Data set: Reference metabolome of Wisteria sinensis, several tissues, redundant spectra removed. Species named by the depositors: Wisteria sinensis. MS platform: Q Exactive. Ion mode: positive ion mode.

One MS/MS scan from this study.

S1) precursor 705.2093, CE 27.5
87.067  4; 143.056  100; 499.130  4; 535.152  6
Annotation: Candidate ion formulas, none certain: C27H37N4O18+ 0.12.
